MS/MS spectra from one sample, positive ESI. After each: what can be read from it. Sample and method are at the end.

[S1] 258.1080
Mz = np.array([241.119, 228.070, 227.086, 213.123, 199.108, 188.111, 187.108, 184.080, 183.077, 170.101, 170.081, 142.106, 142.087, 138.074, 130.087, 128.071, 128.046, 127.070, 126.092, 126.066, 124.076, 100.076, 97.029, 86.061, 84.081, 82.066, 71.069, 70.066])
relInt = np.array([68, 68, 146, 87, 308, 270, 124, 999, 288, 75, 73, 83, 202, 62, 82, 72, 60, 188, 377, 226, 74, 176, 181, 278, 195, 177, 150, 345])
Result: Neutral losses: C2H5NO2 to 183.077, C5H8O4 to 126.066. Low-mass fragments fit 170.081 C8H12NO3+, 142.087 C7H12NO2+, 130.087 C6H12NO2+, 128.071 C6H10NO2+, 126.092 C7H12NO+, 126.066 C5H8N3O+, 124.076 C7H10NO+, 100.076 C5H10NO+, 97.029 C5H5O2+, 86.061 C4H8NO+, 84.081 C5H10N+, 82.066 C5H8N+. Possible markers: 84.081 (lysine or pipecolate immonium). RT 1.2 min.

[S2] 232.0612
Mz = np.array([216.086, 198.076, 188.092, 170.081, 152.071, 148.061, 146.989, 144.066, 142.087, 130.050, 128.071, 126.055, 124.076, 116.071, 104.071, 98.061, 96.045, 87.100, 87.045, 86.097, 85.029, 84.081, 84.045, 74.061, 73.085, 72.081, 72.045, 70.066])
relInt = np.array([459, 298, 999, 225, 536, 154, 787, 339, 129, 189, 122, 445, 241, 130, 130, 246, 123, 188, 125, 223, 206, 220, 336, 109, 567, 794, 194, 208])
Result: Low-mass fragments fit 170.081 C8H12NO3+, 152.071 C8H10NO2+, 126.055 C6H8NO2+, 96.045 C5H6NO+, 85.029 C4H5O2+, 84.045 C4H6NO+. Possible markers: 84.045 (glutamate or glutamine fragment). RT 1.4 min.

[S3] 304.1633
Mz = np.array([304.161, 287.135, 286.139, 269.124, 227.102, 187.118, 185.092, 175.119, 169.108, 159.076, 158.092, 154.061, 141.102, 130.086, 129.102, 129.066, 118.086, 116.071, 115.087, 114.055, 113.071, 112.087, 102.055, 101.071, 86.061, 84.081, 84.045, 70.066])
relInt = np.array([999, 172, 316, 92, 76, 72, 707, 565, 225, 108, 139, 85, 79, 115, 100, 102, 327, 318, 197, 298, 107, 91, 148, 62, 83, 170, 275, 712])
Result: Low-mass fragments fit 169.108 C7H13N4O+, 159.076 C6H11N2O3+, 158.092 C6H12N3O2+, 154.061 C6H8N3O2+, 141.102 C7H13N2O+, 130.086 C6H12NO2+, 129.102 C6H13N2O+, 129.066 C5H9N2O2+, 118.086 C5H12NO2+, 116.071 C5H10NO2+, 115.087 C5H11N2O+, 114.055 C5H8NO2+, 113.071 C5H9N2O+, 112.087 C5H10N3+, 102.055 C4H8NO2+, 101.071 C4H9N2O+, 86.061 C4H8NO+, 84.081 C5H10N+, 84.045 C4H6NO+. Possible markers: 84.081 (lysine or pipecolate immonium), 84.045 (glutamate or glutamine fragment). RT 1.1 min.

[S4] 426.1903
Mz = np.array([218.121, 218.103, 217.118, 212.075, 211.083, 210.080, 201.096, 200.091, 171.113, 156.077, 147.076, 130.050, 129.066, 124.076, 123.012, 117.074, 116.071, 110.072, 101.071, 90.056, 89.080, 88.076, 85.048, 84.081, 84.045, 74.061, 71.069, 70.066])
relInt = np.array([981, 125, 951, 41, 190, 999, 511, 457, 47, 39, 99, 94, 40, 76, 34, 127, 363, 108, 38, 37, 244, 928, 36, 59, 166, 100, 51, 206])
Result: Low-mass fragments fit 147.076 C5H11N2O3+, 130.050 C5H8NO3+, 124.076 C7H10NO+, 116.071 C5H10NO2+, 110.072 C5H8N3+, 88.076 C4H10NO+, 84.081 C5H10N+, 84.045 C4H6NO+. Possible markers: 84.045 (glutamate or glutamine fragment). RT 1.3 min.

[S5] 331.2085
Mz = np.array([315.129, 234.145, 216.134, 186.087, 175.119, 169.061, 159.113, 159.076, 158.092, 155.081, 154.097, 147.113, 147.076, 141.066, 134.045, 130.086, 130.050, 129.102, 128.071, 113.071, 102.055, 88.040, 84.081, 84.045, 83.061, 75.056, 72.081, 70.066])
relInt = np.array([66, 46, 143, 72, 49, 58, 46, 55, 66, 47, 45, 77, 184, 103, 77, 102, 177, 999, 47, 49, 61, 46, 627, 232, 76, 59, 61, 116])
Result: Formula candidates: C13H27N6O4+ (96% of fragment height). Low-mass fragments fit 158.092 C6H12N3O2+, 147.113 C6H15N2O2+, 141.066 C6H9N2O2+, 130.086 C6H12NO2+, 130.050 C5H8NO3+, 129.102 C6H13N2O+, 102.055 C4H8NO2+, 84.081 C5H10N+, 84.045 C4H6NO+, 83.061 C4H7N2+, 75.056 C2H7N2O+, 72.081 C4H10N+, 70.066 C4H8N+. Possible markers: 84.081 (lysine or pipecolate immonium), 84.045 (glutamate or glutamine fragment). RT 1.1 min.

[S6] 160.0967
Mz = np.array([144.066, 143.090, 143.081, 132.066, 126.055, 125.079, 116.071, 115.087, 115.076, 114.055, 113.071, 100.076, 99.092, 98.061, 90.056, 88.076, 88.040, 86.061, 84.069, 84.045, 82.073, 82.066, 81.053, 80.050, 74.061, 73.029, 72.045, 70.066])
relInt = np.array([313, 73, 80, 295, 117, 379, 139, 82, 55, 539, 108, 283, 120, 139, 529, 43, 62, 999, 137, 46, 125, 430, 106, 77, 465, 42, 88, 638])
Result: C7H14NO3+; most likely C7H13NO3 as [M+H]+. No structure assigned. RT 1.1 min.
Peaks:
- 70.066 C4H8N+ (C3H6O3 lost)
- 72.045 C3H6NO+ (C4H8O2 lost)
- 73.029 C3H5O2+ (C4H9NO lost)
- 74.061 C3H8NO+ (C4H6O2 lost)
- 80.050 C5H6N+ (C2H8O3 lost)
- 82.066 C5H8N+ (C2H6O3 lost)
- 84.045 C4H6NO+ (C3H8O2 lost)
- 86.061 C4H8NO+ (C3H6O2 lost)
- 88.040 C3H6NO2+ (C4H8O lost)
- 88.076 C4H10NO+ (C3H4O2 lost)
- 90.056 C3H8NO2+ (C4H6O lost)
- 98.061 C5H8NO+ (C2H6O2 lost)
- 100.076 C5H10NO+ (C2H4O2 lost)
- 114.055 C5H8NO2+ (C2H6O lost)
- 115.076 C6H11O2+ (CH3NO lost)
- 116.071 C5H10NO2+ (C2H4O lost)
- 126.055 C6H8NO2+ (CH6O lost)
- 132.066 C5H10NO3+ (C2H4 lost)
- 144.066 C6H10NO3+ (CH4 lost)

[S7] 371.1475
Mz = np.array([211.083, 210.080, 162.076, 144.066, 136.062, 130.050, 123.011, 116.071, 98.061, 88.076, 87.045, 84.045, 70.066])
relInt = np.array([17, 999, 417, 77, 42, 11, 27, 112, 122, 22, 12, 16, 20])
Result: Low-mass fragments fit 144.066 C6H10NO3+, 116.071 C5H10NO2+, 98.061 C5H8NO+. RT 1.4 min.

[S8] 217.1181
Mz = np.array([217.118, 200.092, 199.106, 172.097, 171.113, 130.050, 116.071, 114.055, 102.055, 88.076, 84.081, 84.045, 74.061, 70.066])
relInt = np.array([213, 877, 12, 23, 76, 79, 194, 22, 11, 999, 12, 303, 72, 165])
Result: Tentatively 2-amino-5-morpholin-4-yl-5-oxopentanoic acid, NC(CCC(=O)N1CCOCC1)C(=O)O (C9H16N2O4, [M+H]+). RT 1.2 min.
Peaks:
- 70.066 C4H8N+
- 74.061 C3H8NO+
- 84.045 C4H6NO+
- 88.076 C4H10NO+
- 116.071 C5H10NO2+
- 130.050 C5H8NO3+ (C4H9NO lost)
- 171.113 C8H15N2O2+ (CH2O2 lost)
- 200.092 C9H14NO4+ (NH3 lost)
- 217.118 C9H17N2O4+ (precursor)
Structure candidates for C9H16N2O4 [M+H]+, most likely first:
- 2-amino-5-morpholin-4-yl-5-oxopentanoic acid, NC(CCC(=O)N1CCOCC1)C(=O)O, p=0.64
- something else, p=0.36

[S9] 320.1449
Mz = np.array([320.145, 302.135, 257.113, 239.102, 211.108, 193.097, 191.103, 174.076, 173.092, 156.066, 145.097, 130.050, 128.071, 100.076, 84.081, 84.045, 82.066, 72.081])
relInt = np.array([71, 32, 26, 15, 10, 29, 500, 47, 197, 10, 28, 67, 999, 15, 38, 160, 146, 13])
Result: Tentatively gamma-glutamyl-meso-diaminopimelic acid, NC(CCCC(NC(=O)CCC(N)C(=O)O)C(=O)O)C(=O)O (C12H21N3O7, [M+H]+). Likely class: Carboxylic acids and derivatives. RT 1.4 min.
Peaks:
- 82.066 C5H8N+
- 84.045 C4H6NO+
- 128.071 C6H10NO2+
- 130.050 C5H8NO3+
- 173.092 C7H13N2O3+
- 174.076 C7H12NO4+
- 191.103 C7H15N2O4+
- 320.145 C12H22N3O7+ (precursor)
Structure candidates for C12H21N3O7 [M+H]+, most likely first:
- gamma-glutamyl-meso-diaminopimelic acid, NC(CCCC(NC(=O)CCC(N)C(=O)O)C(=O)O)C(=O)O, p=0.68
- NC(CCCC(N)C(=O)OC(=O)C(N)CCC(=O)O)C(=O)O, p=0.04
- something else, p=0.28

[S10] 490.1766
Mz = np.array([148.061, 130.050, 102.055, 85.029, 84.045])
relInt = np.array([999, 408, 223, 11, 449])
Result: Probably not a sample metabolite as such: magnesium adduct ion, MgC17H30N4O11+. RT 1.2 min.

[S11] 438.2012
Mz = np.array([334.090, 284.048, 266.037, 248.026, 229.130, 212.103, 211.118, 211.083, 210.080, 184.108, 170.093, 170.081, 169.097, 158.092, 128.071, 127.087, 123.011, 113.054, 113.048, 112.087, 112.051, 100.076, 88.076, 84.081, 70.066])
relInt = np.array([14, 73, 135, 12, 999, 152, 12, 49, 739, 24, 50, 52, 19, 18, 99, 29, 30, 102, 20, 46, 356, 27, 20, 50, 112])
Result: Low-mass fragments fit 128.071 C6H10NO2+, 112.051 C4H6N3O+, 84.081 C5H10N+. RT 1.3 min.

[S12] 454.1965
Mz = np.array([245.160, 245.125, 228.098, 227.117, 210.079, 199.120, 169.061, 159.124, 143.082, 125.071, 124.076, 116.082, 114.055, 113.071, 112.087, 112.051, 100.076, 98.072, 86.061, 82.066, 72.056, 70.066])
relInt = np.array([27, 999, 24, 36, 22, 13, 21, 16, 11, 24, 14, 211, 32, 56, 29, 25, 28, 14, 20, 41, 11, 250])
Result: Low-mass fragments fit 116.082 C4H10N3O+, 113.071 C5H9N2O+. RT 1.3 min.

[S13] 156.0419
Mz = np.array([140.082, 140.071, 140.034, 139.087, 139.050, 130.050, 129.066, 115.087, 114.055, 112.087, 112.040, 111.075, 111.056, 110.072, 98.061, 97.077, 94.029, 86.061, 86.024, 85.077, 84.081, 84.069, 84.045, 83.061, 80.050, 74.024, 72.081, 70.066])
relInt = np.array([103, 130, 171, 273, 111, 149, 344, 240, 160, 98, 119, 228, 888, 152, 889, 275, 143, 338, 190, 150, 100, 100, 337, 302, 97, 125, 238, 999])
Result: Low-mass fragments fit 112.040 C5H6NO2+, 94.029 C5H4NO+, 86.024 C3H4NO2+, 84.045 C4H6NO+, 80.050 C5H6N+, 74.024 C2H4NO2+. Possible markers: 84.045 (glutamate or glutamine fragment). RT 1.1 min.

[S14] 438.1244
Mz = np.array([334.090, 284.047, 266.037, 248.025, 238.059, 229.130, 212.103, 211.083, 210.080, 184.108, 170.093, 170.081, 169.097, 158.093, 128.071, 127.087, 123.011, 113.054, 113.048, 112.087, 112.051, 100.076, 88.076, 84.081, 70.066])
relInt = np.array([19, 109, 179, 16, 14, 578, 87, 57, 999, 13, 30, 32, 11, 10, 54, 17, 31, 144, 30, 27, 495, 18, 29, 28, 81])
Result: Low-mass fragments fit 128.071 C6H10NO2+, 112.051 C4H6N3O+. RT 1.3 min.

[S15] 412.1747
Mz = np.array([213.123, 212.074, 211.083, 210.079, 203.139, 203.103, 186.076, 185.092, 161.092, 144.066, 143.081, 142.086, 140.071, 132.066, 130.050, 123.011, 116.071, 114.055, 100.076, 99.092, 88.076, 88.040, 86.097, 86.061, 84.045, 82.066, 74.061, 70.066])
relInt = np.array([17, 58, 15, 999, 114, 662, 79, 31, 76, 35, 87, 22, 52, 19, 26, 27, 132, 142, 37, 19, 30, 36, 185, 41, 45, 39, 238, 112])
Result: Formula candidates: C15H30N3O8S+ (95% of fragment height). Low-mass fragments fit 161.092 C6H13N2O3+, 143.081 C6H11N2O2+, 140.071 C7H10NO2+, 116.071 C5H10NO2+, 114.055 C5H8NO2+, 86.097 C5H12N+, 74.061 C3H8NO+, 70.066 C4H8N+. Possible markers: 86.097 (leucine or isoleucine immonium). RT 1.2 min.

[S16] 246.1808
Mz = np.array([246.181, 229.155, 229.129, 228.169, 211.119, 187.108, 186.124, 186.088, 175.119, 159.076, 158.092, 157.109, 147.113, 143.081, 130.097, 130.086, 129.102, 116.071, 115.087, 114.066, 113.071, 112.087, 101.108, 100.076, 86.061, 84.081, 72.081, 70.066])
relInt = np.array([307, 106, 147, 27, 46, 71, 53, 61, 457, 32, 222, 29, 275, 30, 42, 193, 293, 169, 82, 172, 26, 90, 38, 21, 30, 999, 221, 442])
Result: Tentatively Lysylvaline, CC(C)C(NC(=O)C(N)CCCCN)C(=O)O or a related isomer (C11H23N3O3, [M+H]+). Likely class: Carboxylic acids and derivatives. RT 1.1 min.
Peaks:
- 70.066 C4H8N+
- 72.081 C4H10N+
- 84.081 C5H10N+
- 112.087 C5H10N3+
- 114.066 C4H8N3O+
- 115.087 C5H11N2O+
- 116.071 C5H10NO2+
- 129.102 C6H13N2O+
- 130.086 C6H12NO2+
- 130.097 C5H12N3O+
- 147.113 C6H15N2O2+ (C5H9NO lost)
- 158.092 C6H12N3O2+ (C5H12O lost)
- 186.124 C8H16N3O2+ (C3H8O lost)
- 187.108 C8H15N2O3+ (C3H9N lost)
- 229.155 C11H21N2O3+ (NH3 lost)
- 246.181 C11H24N3O3+ (precursor)
Structure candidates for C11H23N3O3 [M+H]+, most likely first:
- Lysylvaline, CC(C)C(NC(=O)C(N)CCCCN)C(=O)O, p=0.19
- something else, p=0.81

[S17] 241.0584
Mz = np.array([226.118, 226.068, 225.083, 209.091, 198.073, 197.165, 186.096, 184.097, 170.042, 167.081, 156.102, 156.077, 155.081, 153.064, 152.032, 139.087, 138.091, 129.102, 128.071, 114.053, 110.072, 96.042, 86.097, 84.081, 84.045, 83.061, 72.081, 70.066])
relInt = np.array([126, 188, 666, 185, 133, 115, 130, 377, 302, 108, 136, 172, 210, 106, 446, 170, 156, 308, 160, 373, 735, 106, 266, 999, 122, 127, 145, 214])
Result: Best ion formula, uncertain: C8H14KN2O4+. This ion alone may not settle the call. RT 1.1 min.

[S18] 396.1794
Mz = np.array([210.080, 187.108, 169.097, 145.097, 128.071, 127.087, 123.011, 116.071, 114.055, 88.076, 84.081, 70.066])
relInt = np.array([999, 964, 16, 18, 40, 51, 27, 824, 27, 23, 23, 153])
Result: Formula candidates: C15H30N3O7S+ (100% of fragment height). If C15H30N3O7S+: fragment formulas: 210.080 C7H16NO4S+, 187.108 C8H15N2O3+, 128.071 C6H10NO2+, 127.087 C6H11N2O+, 116.071 C5H10NO2+, 70.066 C4H8N+. RT 1.2 min.

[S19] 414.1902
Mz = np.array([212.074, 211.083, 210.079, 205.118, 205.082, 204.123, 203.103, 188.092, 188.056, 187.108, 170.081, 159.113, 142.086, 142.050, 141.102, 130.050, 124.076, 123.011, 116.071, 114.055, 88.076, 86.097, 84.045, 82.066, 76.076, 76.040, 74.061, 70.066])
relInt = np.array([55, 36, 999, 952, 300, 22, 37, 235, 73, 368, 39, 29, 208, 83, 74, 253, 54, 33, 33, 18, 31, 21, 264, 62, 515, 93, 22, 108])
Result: Low-mass fragments fit 142.086 C7H12NO2+, 142.050 C6H8NO3+, 141.102 C7H13N2O+, 130.050 C5H8NO3+, 124.076 C7H10NO+, 84.045 C4H6NO+, 82.066 C5H8N+, 76.076 C3H10NO+, 76.040 C2H6NO2+, 70.066 C4H8N+. Possible markers: 84.045 (glutamate or glutamine fragment). RT 1.3 min.

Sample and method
Sample origin: Streptomyces clavuligerus
Study design: Streptomyces clavuligerus wild type and strains overexpressing frr, rpsL or rpsL variants (K88E, L90K, R94G) were grown on solid media and extracted with methanol or ethyl acetate. Untargeted LC-MS/MS and molecular networking were used to find specialized metabolites, including ones from silent gene clusters.
Strain: ATCC 27064
Study: Streptomyces clavuligerus Lab
